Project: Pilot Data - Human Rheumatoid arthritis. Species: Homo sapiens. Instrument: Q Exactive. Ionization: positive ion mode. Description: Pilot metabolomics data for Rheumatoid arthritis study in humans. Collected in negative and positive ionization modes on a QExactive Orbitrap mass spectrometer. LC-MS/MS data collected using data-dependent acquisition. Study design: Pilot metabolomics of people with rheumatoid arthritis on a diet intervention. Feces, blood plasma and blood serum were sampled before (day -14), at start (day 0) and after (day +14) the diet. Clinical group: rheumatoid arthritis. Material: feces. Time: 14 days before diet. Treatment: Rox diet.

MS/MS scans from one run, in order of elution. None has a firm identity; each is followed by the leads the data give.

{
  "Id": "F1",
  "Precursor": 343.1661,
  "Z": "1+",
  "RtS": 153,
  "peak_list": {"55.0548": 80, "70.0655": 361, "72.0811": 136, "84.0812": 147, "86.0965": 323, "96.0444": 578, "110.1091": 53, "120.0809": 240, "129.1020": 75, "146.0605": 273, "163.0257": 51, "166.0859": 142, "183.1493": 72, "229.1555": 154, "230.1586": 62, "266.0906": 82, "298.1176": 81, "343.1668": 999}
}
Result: By mass alone: 129.1020 C6H13N2O+, 120.0809 C8H10N+, 96.0444 C5H6NO+, 86.0965 C5H12N+, 84.0812 C5H10N+, 72.0811 C4H10N+, 70.0655 C4H8N+, 55.0548 C4H7+. Commonly read as 120.0809 (phenylalanine immonium), 86.0965 (leucine or isoleucine immonium), 84.0812 (lysine or pipecolate immonium), though other structures fit. Tentative formulas, best first: C19H23N2O4+ (score 0.21, explains 84%).

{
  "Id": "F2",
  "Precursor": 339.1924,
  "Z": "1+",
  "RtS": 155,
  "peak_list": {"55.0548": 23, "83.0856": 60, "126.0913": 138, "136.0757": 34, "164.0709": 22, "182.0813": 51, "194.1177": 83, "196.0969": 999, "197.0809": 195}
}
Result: Best ion formula, uncertain: C17H27N2O5+. Another ion of the same compound would help confirm this.
Peak formulas, by exact mass: 197.0809 = C10H13O4+ loss of C7H14N2O; 196.0969 = C10H14NO3+ loss of C7H13NO2; 194.1177 = C11H16NO2+ loss of C6H11NO3; 182.0813 = C9H12NO3+ loss of C8H15NO2; 126.0913 = C7H12NO+; 83.0856 = C6H11+

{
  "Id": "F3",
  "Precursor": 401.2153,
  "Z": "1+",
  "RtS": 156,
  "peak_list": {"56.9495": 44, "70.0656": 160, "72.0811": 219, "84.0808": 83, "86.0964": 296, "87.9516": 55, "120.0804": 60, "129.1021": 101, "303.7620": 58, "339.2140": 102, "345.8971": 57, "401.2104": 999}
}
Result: By mass alone: 129.1021 C6H13N2O+, 120.0804 C8H10N+, 86.0964 C5H12N+, 84.0808 C5H10N+, 72.0811 C4H10N+, 70.0656 C4H8N+. Commonly read as 120.0804 (phenylalanine immonium), 86.0964 (leucine or isoleucine immonium), 84.0808 (lysine or pipecolate immonium), though other structures fit.

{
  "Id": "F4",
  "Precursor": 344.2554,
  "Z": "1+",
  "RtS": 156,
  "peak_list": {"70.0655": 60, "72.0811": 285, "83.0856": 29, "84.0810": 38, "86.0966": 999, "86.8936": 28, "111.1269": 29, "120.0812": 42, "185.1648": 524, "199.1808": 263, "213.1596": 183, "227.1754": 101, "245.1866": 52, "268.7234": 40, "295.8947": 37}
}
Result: [M+H]+ of C17H33N3O4; a weak lead is Val-Leu-Ile, CCC(C)C(NC(=O)C(CC(C)C)NC(=O)C(N)C(C)C)C(=O)O or something close to it. Likely class: Polypeptides.
Peak formulas, by exact mass: 245.1866 = C12H25N2O3+ loss of C5H9NO; 227.1754 = C12H23N2O2+ loss of C5H11NO2; 213.1596 = C11H21N2O2+ loss of C6H13NO2; 199.1808 = C11H23N2O+ loss of C6H11NO3; 185.1648 = C10H21N2O+ loss of C7H13NO3; 120.0812 = C8H10N+; 86.0966 = C5H12N+; 72.0811 = C4H10N+; 70.0655 = C4H8N+

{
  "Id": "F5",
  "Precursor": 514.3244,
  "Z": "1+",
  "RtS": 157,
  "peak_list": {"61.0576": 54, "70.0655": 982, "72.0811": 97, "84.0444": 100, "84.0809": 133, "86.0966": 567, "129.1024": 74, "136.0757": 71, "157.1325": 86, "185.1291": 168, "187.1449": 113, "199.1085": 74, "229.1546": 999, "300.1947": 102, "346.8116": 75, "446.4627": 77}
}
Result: Ion C24H44N5O7+, likely [M+H]+ of C24H43N5O7; structure open.
Peak formulas, by exact mass: 229.1546 = C11H21N2O3+; 199.1085 = C9H15N2O3+; 187.1449 = C9H19N2O2+; 185.1291 = C9H17N2O2+; 136.0757 = C8H10NO+; 129.1024 = C6H13N2O+; 86.0966 = C5H12N+; 84.0809 = C5H10N+; 84.0444 = C4H6NO+; 72.0811 = C4H10N+; 70.0655 = C4H8N+

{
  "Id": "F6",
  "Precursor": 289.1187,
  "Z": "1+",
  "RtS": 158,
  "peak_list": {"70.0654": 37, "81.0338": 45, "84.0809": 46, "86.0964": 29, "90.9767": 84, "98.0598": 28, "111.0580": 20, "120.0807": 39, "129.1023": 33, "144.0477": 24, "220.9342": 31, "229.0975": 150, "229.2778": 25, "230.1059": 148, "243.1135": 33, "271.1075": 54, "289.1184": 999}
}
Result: Best ion formula, uncertain: C15H17N2O4+. This spectrum alone may not be enough to confirm it.
Candidates for C15H16N2O4 [M+H]+, with the chance of each: Apaziquone, Cn1c(C=CCO)c(CO)c2c1C(=O)C=C(N1CC1)C2=O: 0.12; none of these: 0.88
Peak formulas, by exact mass: 289.1184 = C15H17N2O4+ precursor; 271.1075 = C15H15N2O3+ loss of H2O; 243.1135 = C14H15N2O2+ loss of CH2O2; 230.1059 = C13H14N2O2+•; 229.0975 = C13H13N2O2+ loss of C2H4O2; 120.0807 = C8H10N+ loss of C7H7NO4; 98.0598 = C5H8NO+ loss of C10H9NO3; 86.0964 = C5H12N+; 84.0809 = C5H10N+; 81.0338 = C5H5O+; 70.0654 = C4H8N+

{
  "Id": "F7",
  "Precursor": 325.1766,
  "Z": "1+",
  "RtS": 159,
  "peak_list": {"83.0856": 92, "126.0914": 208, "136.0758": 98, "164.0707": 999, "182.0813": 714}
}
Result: By mass alone: 136.0758 C8H10NO+, 126.0914 C7H12NO+, 83.0856 C6H11+. Tentative formulas, best first: C16H25N2O5+ (score 0.29, explains 96%).

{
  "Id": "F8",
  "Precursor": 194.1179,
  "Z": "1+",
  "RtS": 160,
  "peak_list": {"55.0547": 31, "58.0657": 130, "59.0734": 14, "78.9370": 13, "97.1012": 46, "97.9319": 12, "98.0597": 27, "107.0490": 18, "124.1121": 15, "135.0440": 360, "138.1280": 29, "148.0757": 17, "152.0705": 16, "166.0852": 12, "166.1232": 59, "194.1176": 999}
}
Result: [M]+ of C11H16NO2; best candidate, uncertain: (4-carboxyphenyl)methyl-trimethylazanium, C[N+](C)(C)Cc1ccc(C(=O)O)cc1.
Candidates for C11H16NO2 [M]+, with the chance of each: (4-carboxyphenyl)methyl-trimethylazanium, C[N+](C)(C)Cc1ccc(C(=O)O)cc1: 0.54; (3-carboxyphenyl)methyl-trimethylazanium, C[N+](C)(C)Cc1cccc(C(=O)O)c1: 0.06; none of these: 0.40
Peak formulas, by exact mass: 194.1176 = C11H16NO2+ precursor; 166.1232 = C10H16NO+ loss of CO; 152.0705 = C8H10NO2+ loss of C3H6; 148.0757 = C9H10NO+ loss of C2H6O; 138.1280 = C9H16N+ loss of C2O2; 135.0440 = C8H7O2+ loss of C3H9N; 124.1121 = C8H14N+ loss of C3H2O2; 107.0490 = C7H7O+ loss of C4H9NO; 98.0597 = C5H8NO+ loss of C6H8O; 97.1012 = C7H13+ loss of C4H3NO2; 58.0657 = C3H8N+ loss of C8H8O2; 55.0547 = C4H7+ loss of C7H9NO2

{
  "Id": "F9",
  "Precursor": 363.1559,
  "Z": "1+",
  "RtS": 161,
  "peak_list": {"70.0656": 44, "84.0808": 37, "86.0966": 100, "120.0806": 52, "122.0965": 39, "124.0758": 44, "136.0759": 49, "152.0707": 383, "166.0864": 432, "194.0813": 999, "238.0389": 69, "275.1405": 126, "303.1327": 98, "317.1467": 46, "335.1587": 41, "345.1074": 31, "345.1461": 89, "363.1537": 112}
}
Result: Best ion formula, uncertain: C18H23N2O6+.
Peak formulas, by exact mass: 363.1537 = C18H23N2O6+ precursor; 194.0813 = C10H12NO3+ loss of C8H11NO3; 166.0864 = C9H12NO2+ loss of C9H11NO4; 152.0707 = C8H10NO2+; 136.0759 = C8H10NO+; 124.0758 = C7H10NO+; 120.0806 = C8H10N+; 86.0966 = C5H12N+; 70.0656 = C4H8N+

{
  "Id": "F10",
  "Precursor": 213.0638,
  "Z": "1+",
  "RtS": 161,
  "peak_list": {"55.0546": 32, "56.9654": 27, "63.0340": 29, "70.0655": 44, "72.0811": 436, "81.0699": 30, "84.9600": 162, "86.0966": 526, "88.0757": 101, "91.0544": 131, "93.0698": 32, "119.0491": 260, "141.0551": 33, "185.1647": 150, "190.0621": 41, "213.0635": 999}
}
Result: By mass alone: 141.0551 C7H9O3+, 93.0698 C7H9+, 91.0544 C7H7+, 88.0757 C4H10NO+, 81.0699 C6H9+, 72.0811 C4H10N+, 70.0655 C4H8N+, 55.0546 C4H7+. Commonly read as 91.0544 (benzyl or tropylium), though other structures fit. Tentative formulas, best first: C5H14N2O5P+ (score 0.15, explains 69%).

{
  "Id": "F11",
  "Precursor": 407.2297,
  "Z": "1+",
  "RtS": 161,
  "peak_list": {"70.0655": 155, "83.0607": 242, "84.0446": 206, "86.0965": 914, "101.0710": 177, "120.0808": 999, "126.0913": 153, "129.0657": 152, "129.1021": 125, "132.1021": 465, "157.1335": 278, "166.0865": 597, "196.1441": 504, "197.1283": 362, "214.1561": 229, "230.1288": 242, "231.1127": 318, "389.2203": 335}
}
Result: [M+H]+ of C20H30N4O5; a weak lead is Gln-Leu-Phe, CC(C)CC(NC(=O)C(N)CCC(N)=O)C(=O)NC(Cc1ccccc1)C(=O)O or something close to it. Likely class: Polypeptides.
Candidates for C20H30N4O5 [M+H]+, with the chance of each: Gln-Leu-Phe, CC(C)CC(NC(=O)C(N)CCC(N)=O)C(=O)NC(Cc1ccccc1)C(=O)O: 0.43; Gln-Ile-Phe, CCC(C)C(NC(=O)C(N)CCC(N)=O)C(=O)NC(Cc1ccccc1)C(=O)O: 0.12; none of these: 0.45
Peak formulas, by exact mass: 231.1127 = C13H15N2O2+ loss of C7H16N2O3; 230.1288 = C13H16N3O+ loss of C7H15NO4; 197.1283 = C10H17N2O2+; 196.1441 = C10H18N3O+; 166.0865 = C9H12NO2+; 157.1335 = C8H17N2O+; 132.1021 = C6H14NO2+; 129.1021 = C6H13N2O+; 129.0657 = C5H9N2O2+; 126.0913 = C7H12NO+; 120.0808 = C8H10N+; 101.0710 = C4H9N2O+; 86.0965 = C5H12N+; 84.0446 = C4H6NO+; 83.0607 = C4H7N2+; 70.0655 = C4H8N+

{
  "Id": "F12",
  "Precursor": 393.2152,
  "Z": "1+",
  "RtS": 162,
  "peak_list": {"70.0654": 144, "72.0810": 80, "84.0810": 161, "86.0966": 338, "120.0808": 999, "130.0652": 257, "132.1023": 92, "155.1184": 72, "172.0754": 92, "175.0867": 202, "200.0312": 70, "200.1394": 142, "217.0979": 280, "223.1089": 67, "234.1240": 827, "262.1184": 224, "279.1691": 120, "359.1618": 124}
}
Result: By mass alone: 155.1184 C8H15N2O+, 132.1023 C6H14NO2+, 130.0652 C9H8N+, 120.0808 C8H10N+, 86.0966 C5H12N+, 84.0810 C5H10N+, 72.0810 C4H10N+, 70.0654 C4H8N+. Commonly read as 130.0652 (indole methylene), 120.0808 (phenylalanine immonium), 86.0966 (leucine or isoleucine immonium), though other structures fit.

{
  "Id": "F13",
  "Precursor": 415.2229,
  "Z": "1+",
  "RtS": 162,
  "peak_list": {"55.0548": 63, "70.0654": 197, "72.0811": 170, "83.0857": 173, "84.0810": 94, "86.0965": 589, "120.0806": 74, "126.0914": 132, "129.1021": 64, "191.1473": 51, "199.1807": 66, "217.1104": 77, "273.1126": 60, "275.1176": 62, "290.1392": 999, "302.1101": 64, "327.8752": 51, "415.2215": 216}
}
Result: Tentative formulas, best first: C23H31N2O5+ (score 0.77, explains 78%). Top candidate: [M+H]+ of C23H30N2O5. Assuming C23H31N2O5+: fragment formulas: 290.1392 C16H20NO4+, 273.1126 C16H17O4+, 199.1807 C11H23N2O+, 129.1021 C6H13N2O+, 126.0914 C7H12NO+, 120.0806 C8H10N+, 86.0965 C5H12N+, 84.0810 C5H10N+, 83.0857 C6H11+, 72.0811 C4H10N+, 70.0654 C4H8N+, 55.0548 C4H7+.

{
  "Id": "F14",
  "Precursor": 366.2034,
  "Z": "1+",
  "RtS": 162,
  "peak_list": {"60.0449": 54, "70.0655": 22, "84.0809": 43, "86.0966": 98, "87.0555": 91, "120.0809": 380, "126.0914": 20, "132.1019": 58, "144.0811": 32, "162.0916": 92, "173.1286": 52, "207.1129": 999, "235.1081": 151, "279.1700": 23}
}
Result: Ion C18H28N3O5+, likely [M+H]+ of C18H27N3O5; structure open. Likely class: Polypeptides.
Candidates for C18H27N3O5 [M+H]+, with the chance of each: Ser-Phe-Leu, CC(C)CC(NC(=O)C(Cc1ccccc1)NC(=O)C(N)CO)C(=O)O: 0.20; Ser-Phe-Ile, CCC(C)C(NC(=O)C(Cc1ccccc1)NC(=O)C(N)CO)C(=O)O: 0.14; none of these: 0.66
Peak formulas, by exact mass: 235.1081 = C12H15N2O3+ loss of C6H13NO2; 207.1129 = C11H15N2O2+ loss of C7H13NO3; 173.1286 = C8H17N2O2+ loss of C10H11NO3; 162.0916 = C10H12NO+; 132.1019 = C6H14NO2+; 120.0809 = C8H10N+; 87.0555 = C3H7N2O+; 86.0966 = C5H12N+; 84.0809 = C5H10N+; 60.0449 = C2H6NO+

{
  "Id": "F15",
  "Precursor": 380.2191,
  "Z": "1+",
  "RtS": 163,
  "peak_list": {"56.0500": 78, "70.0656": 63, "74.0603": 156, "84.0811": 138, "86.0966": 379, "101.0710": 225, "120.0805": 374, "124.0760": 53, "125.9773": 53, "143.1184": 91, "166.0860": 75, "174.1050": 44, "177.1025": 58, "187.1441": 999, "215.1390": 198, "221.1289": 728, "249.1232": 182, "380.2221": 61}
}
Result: Ion C19H30N3O5+, likely [M+H]+ of C19H29N3O5; structure open.
Candidates for C19H29N3O5 [M+H]+, with the chance of each: Thr-Phe-Ile, CCC(C)C(NC(=O)C(Cc1ccccc1)NC(=O)C(N)C(C)O)C(=O)O: 0.16; Thr-Phe-Leu, CC(C)CC(NC(=O)C(Cc1ccccc1)NC(=O)C(N)C(C)O)C(=O)O: 0.05; none of these: 0.79
Peak formulas, by exact mass: 380.2221 = C19H30N3O5+ precursor; 249.1232 = C13H17N2O3+ loss of C6H13NO2; 221.1289 = C12H17N2O2+ loss of C7H13NO3; 215.1390 = C10H19N2O3+ loss of C9H11NO2; 187.1441 = C9H19N2O2+ loss of C10H11NO3; 177.1025 = C10H13N2O+; 166.0860 = C9H12NO2+; 143.1184 = C7H15N2O+; 124.0760 = C7H10NO+; 120.0805 = C8H10N+; 101.0710 = C4H9N2O+; 86.0966 = C5H12N+; 84.0811 = C5H10N+; 74.0603 = C3H8NO+; 70.0656 = C4H8N+; 56.0500 = C3H6N+

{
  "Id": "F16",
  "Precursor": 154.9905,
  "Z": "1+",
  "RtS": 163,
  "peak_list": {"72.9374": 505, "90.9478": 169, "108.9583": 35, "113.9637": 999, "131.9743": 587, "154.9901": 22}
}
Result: Likely inorganic or metal-containing ion.

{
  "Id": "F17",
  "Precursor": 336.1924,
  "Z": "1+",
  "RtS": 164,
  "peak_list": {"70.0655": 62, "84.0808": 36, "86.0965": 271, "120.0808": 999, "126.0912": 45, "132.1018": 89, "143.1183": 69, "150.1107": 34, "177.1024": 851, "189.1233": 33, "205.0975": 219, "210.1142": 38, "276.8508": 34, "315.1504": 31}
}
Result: Ion C17H26N3O4+, likely [M+H]+ of C17H25N3O4; structure open.
Candidates for C17H25N3O4 [M+H]+, with the chance of each: Gly-Phe-Leu, CC(C)CC(NC(=O)C(Cc1ccccc1)NC(=O)CN)C(=O)O: 0.20; Gly-Phe-Ile, CCC(C)C(NC(=O)C(Cc1ccccc1)NC(=O)CN)C(=O)O: 0.06; Phe-Gly-Leu, CC(C)CC(NC(=O)CNC(=O)C(N)Cc1ccccc1)C(=O)O: 0.03; none of these: 0.71
Peak formulas, by exact mass: 205.0975 = C11H13N2O2+ loss of C6H13NO2; 177.1024 = C10H13N2O+ loss of C7H13NO3; 143.1183 = C7H15N2O+ loss of C10H11NO3; 132.1018 = C6H14NO2+; 126.0912 = C7H12NO+; 120.0808 = C8H10N+; 86.0965 = C5H12N+; 70.0655 = C4H8N+

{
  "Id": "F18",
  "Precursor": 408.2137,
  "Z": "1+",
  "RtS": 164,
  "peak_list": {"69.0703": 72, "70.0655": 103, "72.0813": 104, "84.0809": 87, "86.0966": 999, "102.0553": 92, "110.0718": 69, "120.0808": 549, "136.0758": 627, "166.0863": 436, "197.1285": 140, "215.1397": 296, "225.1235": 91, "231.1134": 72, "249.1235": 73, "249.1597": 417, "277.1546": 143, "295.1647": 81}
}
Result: Ion C20H30N3O6+, likely [M+H]+ of C20H29N3O6; structure open. Likely class: Polypeptides.
Candidates for C20H29N3O6 [M+H]+, with the chance of each: Glu-Leu-Phe, CC(C)CC(NC(=O)C(N)CCC(=O)O)C(=O)NC(Cc1ccccc1)C(=O)O: 0.08; Glu-Ile-Phe, CCC(C)C(NC(=O)C(N)CCC(=O)O)C(=O)NC(Cc1ccccc1)C(=O)O: 0.03; none of these: 0.89
Peak formulas, by exact mass: 295.1647 = C15H23N2O4+ loss of C5H7NO2; 277.1546 = C15H21N2O3+ loss of C5H9NO3; 249.1597 = C14H21N2O2+ loss of C6H9NO4; 249.1235 = C13H17N2O3+ loss of C7H13NO3; 231.1134 = C13H15N2O2+ loss of C7H15NO4; 225.1235 = C11H17N2O3+ loss of C9H13NO3; 215.1397 = C10H19N2O3+ loss of C10H11NO3; 197.1285 = C10H17N2O2+; 166.0863 = C9H12NO2+; 136.0758 = C8H10NO+; 120.0808 = C8H10N+; 110.0718 = C5H8N3+; 102.0553 = C4H8NO2+; 86.0966 = C5H12N+; 84.0809 = C5H10N+; 72.0813 = C4H10N+; 70.0655 = C4H8N+; 69.0703 = C5H9+

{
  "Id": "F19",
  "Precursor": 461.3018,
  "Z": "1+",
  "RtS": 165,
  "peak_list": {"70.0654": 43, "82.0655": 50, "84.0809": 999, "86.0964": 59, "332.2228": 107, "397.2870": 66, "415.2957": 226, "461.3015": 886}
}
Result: Mass differences fit CH2O2 to 415.2957. Tentative formulas, best first: C26H41N2O5+ (score 0.60, explains 82%). Top candidate: [M+H]+ of C26H40N2O5. Assuming C26H41N2O5+: fragment formulas: 415.2957 C25H39N2O3+, 332.2228 C20H30NO3+, 86.0964 C5H12N+, 84.0809 C5H10N+, 82.0655 C5H8N+, 70.0654 C4H8N+.

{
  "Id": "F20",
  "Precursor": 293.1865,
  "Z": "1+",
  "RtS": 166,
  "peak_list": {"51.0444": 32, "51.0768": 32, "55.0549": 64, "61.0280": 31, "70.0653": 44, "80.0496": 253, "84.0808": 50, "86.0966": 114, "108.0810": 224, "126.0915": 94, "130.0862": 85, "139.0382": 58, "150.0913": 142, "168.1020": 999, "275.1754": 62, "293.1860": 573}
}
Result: Best ion formula, uncertain: C16H25N2O3+. A better scan would help confirm this.
Peak formulas, by exact mass: 293.1860 = C16H25N2O3+ precursor; 275.1754 = C16H23N2O2+ loss of H2O; 168.1020 = C9H14NO2+ loss of C7H11NO; 150.0913 = C9H12NO+ loss of C7H13NO2; 139.0382 = C7H7O3+ loss of C9H18N2; 130.0862 = C6H12NO2+ loss of C10H13NO; 126.0915 = C7H12NO+ loss of C9H13NO2; 108.0810 = C7H10N+ loss of C9H15NO3; 86.0966 = C5H12N+; 84.0808 = C5H10N+; 80.0496 = C5H6N+; 70.0653 = C4H8N+; 55.0549 = C4H7+

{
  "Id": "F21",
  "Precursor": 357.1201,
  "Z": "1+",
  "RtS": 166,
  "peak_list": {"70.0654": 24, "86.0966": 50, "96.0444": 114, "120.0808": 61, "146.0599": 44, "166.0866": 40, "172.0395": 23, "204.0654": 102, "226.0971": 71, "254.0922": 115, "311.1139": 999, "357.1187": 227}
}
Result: Best ion formula, uncertain: C17H22KN2O4+. Another ion of the same compound would help confirm this.

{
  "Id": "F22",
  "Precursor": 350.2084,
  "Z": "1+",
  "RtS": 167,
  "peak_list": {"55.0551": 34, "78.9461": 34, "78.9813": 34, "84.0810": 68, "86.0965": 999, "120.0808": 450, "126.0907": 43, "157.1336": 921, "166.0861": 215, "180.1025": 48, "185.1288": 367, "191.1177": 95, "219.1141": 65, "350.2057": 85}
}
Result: [M+H]+ of C18H27N3O4; probably Ile-Ala-Phe, CCC(C)C(N)C(=O)NC(C)C(=O)NC(Cc1ccccc1)C(=O)O or a near isomer.
Candidates for C18H27N3O4 [M+H]+, with the chance of each: Ile-Ala-Phe, CCC(C)C(N)C(=O)NC(C)C(=O)NC(Cc1ccccc1)C(=O)O: 0.72; Leu-Ala-Phe, CC(C)CC(N)C(=O)NC(C)C(=O)NC(Cc1ccccc1)C(=O)O: 0.06; none of these: 0.22
Peak formulas, by exact mass: 350.2057 = C18H28N3O4+ precursor; 191.1177 = C11H15N2O+ loss of C7H13NO3; 185.1288 = C9H17N2O2+ loss of C9H11NO2; 180.1025 = C10H14NO2+ loss of C8H14N2O2; 166.0861 = C9H12NO2+ loss of C9H16N2O2; 157.1336 = C8H17N2O+ loss of C10H11NO3; 126.0907 = C7H12NO+; 120.0808 = C8H10N+; 86.0965 = C5H12N+; 84.0810 = C5H10N+

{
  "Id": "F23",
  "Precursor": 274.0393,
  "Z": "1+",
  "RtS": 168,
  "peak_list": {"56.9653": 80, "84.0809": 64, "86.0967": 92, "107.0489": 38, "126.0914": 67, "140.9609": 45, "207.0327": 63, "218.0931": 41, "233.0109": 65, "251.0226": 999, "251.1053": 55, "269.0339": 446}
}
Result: By mass alone: 84.0809 C5H10N+.

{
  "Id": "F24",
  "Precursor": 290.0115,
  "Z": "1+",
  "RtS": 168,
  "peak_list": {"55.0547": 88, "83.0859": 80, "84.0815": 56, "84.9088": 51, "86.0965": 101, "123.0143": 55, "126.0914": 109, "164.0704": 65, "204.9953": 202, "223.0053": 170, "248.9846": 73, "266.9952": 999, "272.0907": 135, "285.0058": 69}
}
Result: By mass alone: 86.0965 C5H12N+, 83.0859 C6H11+, 55.0547 C4H7+.

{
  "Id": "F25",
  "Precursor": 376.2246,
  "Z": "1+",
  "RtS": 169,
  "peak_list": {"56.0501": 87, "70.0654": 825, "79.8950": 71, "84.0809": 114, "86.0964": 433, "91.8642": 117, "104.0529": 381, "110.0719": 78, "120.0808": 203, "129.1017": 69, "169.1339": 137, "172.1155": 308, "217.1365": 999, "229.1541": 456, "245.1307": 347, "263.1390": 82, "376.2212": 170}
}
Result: By mass alone: 169.1339 C9H17N2O+, 120.0808 C8H10N+, 86.0964 C5H12N+, 84.0809 C5H10N+, 70.0654 C4H8N+. Commonly read as 120.0808 (phenylalanine immonium), 86.0964 (leucine or isoleucine immonium), 70.0654 (proline immonium), though other structures fit.
